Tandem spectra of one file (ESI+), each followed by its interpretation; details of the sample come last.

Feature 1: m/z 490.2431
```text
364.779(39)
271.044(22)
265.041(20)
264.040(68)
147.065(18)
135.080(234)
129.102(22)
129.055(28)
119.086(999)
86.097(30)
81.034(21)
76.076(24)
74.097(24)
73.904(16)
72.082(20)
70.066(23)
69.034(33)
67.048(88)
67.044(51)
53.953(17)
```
Fragments with one fitting formula: 135.080 C9H11O+, 119.086 C9H11+. No confident formula. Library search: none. tR 5.6 min.

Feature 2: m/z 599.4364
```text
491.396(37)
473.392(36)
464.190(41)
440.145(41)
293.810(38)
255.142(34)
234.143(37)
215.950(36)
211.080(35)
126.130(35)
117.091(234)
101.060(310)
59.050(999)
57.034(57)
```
[M+H]+ of C30H62O11; a weak lead is CC(O)COC(C)COC(C)COC(C)COC(C)COCC(C)OCC(C)OCC(C)OCC(C)OCC(C)O or something close to it. Class: Organooxygen compounds. tR 5.6 min.
Chance of each structure for C30H62O11 [M+H]+: PPG (10), CC(O)COC(C)COC(C)COC(C)COC(C)COC(C)COC(C)COC(C)COC(C)COC(C)CO 0.30 | CC(O)COC(C)COC(C)COC(C)COC(C)COCC(C)OCC(C)OCC(C)OCC(C)OCC(C)O 0.13 | other 0.57
Peak formulas, by exact mass: 57.034 C3H5O+ | 59.050 C3H7O+ | 101.060 C5H9O2+ | 117.091 C6H13O2+

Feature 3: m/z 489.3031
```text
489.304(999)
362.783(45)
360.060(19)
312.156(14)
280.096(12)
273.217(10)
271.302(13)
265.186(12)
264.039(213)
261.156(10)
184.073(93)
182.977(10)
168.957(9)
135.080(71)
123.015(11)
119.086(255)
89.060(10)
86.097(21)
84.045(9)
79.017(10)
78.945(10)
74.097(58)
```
Fragments with one fitting formula: 119.086 C9H11+, 86.097 C5H12N+, 74.097 C4H12N+. No confident formula. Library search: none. tR 5.6 min.

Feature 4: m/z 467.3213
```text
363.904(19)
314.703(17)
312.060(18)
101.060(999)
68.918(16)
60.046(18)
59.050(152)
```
Best ion formula, uncertain: C23H47O9+. tR 5.6 min.
Peak formulas, by exact mass: 59.050 C3H7O+ | 101.060 C5H9O2+

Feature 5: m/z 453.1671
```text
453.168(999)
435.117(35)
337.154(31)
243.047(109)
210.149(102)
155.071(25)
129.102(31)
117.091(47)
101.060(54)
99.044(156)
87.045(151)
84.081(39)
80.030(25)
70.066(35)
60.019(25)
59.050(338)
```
Fragments with one fitting formula: 155.071 C8H11O3+, 129.102 C6H13N2O+, 117.091 C6H13O2+, 101.060 C5H9O2+, 99.044 C5H7O2+, 87.045 C4H7O2+, 84.081 C5H10N+, 70.066 C4H8N+. No confident formula. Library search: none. tR 5.7 min.

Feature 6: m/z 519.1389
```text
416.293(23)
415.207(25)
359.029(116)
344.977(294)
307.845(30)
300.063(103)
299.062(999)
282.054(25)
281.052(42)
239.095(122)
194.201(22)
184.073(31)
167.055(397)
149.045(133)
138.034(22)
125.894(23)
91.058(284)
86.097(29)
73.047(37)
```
Reads as siloxane background ion. tR 5.7 min.

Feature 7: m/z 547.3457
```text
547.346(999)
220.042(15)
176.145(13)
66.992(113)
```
Ion formula C26H52NaO10+; adduct and structure open. Another ion of the same compound would help confirm this. tR 5.7 min.

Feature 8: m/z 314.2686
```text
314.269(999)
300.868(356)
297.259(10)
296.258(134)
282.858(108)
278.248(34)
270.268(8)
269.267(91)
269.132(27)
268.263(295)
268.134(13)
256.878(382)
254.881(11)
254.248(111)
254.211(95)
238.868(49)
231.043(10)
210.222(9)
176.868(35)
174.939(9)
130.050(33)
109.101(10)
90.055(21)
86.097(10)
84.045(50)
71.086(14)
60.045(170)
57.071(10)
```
Ion C18H36NO3+, likely [M+H]+ of C18H35NO3; structure open. tR 5.8 min.

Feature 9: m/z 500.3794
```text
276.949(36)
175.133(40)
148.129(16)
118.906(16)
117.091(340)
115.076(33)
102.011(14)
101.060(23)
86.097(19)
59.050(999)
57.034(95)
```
Likely PPG (8), CC(O)COC(C)COC(C)COC(C)COC(C)COC(C)COC(C)COC(C)CO (C24H50O9, [M+NH4]+). Class: Organooxygen compounds. tR 5.8 min.
Chance of each structure for C24H50O9 [M+NH4]+: PPG (8), CC(O)COC(C)COC(C)COC(C)COC(C)COC(C)COC(C)COC(C)CO 0.72 | CC(O)COC(C)COC(C)COC(C)COCC(C)OCC(C)OCC(C)OCC(C)O 0.06 | other 0.22
Peak formulas, by exact mass: 57.034 C3H5O+ | 59.050 C3H7O+ | 117.091 C6H13O2+ | 175.133 C9H19O3+

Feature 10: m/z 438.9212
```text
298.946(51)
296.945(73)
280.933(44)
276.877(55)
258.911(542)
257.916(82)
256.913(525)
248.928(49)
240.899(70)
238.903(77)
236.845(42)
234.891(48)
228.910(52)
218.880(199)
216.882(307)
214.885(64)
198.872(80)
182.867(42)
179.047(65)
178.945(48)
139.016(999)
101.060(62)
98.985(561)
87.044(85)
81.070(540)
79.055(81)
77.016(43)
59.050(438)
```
Fragments with one fitting formula: 101.060 C5H9O2+, 87.044 C4H7O2+, 81.070 C6H9+, 79.055 C6H7+. No confident formula. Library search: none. tR 5.8 min.

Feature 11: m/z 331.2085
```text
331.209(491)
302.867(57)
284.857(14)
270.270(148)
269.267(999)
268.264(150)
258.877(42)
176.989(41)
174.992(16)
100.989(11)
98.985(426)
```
Ion formula C15H32NaO6+; adduct and structure open. Another ion of the same compound would help confirm this. Some main peaks are unassigned, so the spectrum may be mixed. tR 5.8 min.

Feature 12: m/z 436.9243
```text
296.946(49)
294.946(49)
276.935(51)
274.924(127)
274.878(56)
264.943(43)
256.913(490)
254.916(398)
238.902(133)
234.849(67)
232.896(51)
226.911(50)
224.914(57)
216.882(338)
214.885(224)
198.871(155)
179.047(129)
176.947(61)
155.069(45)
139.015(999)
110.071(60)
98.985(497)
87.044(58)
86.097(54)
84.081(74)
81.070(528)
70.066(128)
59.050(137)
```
Reads as inorganic or metal-containing ion. tR 5.9 min.

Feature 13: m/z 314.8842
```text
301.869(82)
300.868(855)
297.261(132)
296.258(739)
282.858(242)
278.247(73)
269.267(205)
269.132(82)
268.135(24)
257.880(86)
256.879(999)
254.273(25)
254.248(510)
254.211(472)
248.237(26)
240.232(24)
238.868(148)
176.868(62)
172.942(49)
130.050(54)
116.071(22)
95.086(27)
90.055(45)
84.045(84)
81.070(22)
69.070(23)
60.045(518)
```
Reads as inorganic or metal-containing ion. tR 6.0 min.

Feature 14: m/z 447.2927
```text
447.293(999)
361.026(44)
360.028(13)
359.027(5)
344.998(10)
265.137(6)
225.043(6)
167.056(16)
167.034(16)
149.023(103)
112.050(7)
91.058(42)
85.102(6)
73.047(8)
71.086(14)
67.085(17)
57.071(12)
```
Ion formula C21H44NaO8+; adduct and structure open. Another ion of the same compound would help confirm this. tR 6.0 min.

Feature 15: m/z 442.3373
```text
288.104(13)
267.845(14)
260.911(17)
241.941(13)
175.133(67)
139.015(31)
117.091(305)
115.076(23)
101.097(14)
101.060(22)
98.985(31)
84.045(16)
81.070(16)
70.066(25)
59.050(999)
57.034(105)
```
Likely PPG (7), CC(O)COC(C)COC(C)COC(C)COC(C)COC(C)COC(C)CO (C21H44O8, [M+NH4]+). Class: Organooxygen compounds. tR 6.1 min.
Chance of each structure for C21H44O8 [M+NH4]+: PPG (7), CC(O)COC(C)COC(C)COC(C)COC(C)COC(C)COC(C)CO 0.84 | CC(O)COCC(C)OCC(C)OCC(C)OCC(C)OCC(C)OCC(C)O 0.03 | other 0.13
Peak formulas, by exact mass: 57.034 C3H5O+ | 59.050 C3H7O+ | 117.091 C6H13O2+ | 175.133 C9H19O3+

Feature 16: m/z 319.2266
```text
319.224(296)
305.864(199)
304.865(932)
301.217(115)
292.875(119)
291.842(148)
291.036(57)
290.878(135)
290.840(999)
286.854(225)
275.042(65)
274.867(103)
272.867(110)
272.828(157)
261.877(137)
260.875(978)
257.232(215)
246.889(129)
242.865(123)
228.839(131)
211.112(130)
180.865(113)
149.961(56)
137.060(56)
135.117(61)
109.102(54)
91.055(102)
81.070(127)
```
Ion C20H31O3+, likely [M+H]+ of C20H30O3; structure open. Some main peaks are unassigned, so the spectrum may be mixed. tR 6.1 min.

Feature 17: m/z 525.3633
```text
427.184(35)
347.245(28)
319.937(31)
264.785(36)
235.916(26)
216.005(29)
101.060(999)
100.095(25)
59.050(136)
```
Best ion formula, uncertain: C26H53O10+. tR 6.1 min.
Chance of each structure for C26H52O10 [M+H]+: CC(=O)OCCCOCCCOCCCOCCCOCCCOCCCOCCCOCCCO 0.20 | CCCCCCCOCCOCCOCCOCCOCCOCCOCCOCCC(=O)OCC 0.05 | other 0.75
Peak formulas, by exact mass: 59.050 C3H7O+ | 101.060 C5H9O2+

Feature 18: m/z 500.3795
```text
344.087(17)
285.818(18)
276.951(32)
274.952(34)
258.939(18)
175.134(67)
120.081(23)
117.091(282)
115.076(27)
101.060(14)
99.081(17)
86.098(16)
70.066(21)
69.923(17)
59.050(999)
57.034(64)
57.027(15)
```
Likely PPG (8), CC(O)COC(C)COC(C)COC(C)COC(C)COC(C)COC(C)COC(C)CO (C24H50O9, [M+NH4]+). Class: Organooxygen compounds. tR 6.2 min.
Chance of each structure for C24H50O9 [M+NH4]+: PPG (8), CC(O)COC(C)COC(C)COC(C)COC(C)COC(C)COC(C)COC(C)CO 0.71 | CC(O)COC(C)COC(C)COC(C)COCC(C)OCC(C)OCC(C)OCC(C)O 0.06 | other 0.23
Peak formulas, by exact mass: 57.034 C3H5O+ | 59.050 C3H7O+ | 117.091 C6H13O2+ | 175.134 C9H19O3+

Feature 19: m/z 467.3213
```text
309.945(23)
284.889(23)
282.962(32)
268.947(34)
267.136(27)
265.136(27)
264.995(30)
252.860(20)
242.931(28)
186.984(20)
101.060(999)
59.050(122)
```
Tentative formulas, best first: C23H47O9+ 0.57. If right, neutral C23H46O9, [M+H]+. Under C23H47O9+: peaks explained: 101.060 C5H9O2+, 59.050 C3H7O+. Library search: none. tR 6.2 min.

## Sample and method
Source: Vulcanidas insolatus
Instrument: Q Exactive
Study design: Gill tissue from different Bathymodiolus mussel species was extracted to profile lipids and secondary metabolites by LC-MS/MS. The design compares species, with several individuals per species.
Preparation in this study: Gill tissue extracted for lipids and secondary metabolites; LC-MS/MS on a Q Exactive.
Material: gill tissue
Data set: Bathymodiolus comp
